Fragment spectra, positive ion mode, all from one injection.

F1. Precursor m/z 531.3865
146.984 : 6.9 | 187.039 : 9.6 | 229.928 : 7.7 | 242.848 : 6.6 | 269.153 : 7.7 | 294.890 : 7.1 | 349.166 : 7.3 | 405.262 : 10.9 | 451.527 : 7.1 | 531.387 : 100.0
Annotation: The ion is C27H56NaO8+. Another ion of the same compound would help confirm this. tR 6.3 min.

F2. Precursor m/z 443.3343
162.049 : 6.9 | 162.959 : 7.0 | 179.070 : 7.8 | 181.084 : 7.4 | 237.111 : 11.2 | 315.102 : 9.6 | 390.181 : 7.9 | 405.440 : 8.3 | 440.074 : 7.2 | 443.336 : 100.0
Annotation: The ion is C23H48NaO6+. Another ion of the same compound would help confirm this. tR 6.3 min.

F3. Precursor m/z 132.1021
86.096 : 100.0 = C5H12N+ loss of CH2O2 | 87.095 : 7.3 | 92.906 : 5.9 | 97.011 : 10.9 | 109.017 : 10.4 | 110.012 : 5.1 | 115.961 : 5.1 | 116.972 : 3.5 | 120.964 : 3.8 | 132.102 : 20.2 = precursor
Annotation: C6H14NO2+; most likely C6H13NO2 as [M+H]+. No structure assigned. Class: Carboxylic acids and derivatives. This scan alone may not settle the call. (p = 0.93). tR 6.4 min.
Candidates for C6H13NO2 [M+H]+, with the chance of each: 0.47 Leucine, CC(C)CC(N)C(=O)O; 0.06 Isoleucine, CCC(C)C(N)C(=O)O; 0.47 none of these

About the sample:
MS platform: maXis
Run type: blank
Project: CMI - UVA Fecal Metabolomics 10.11.2018
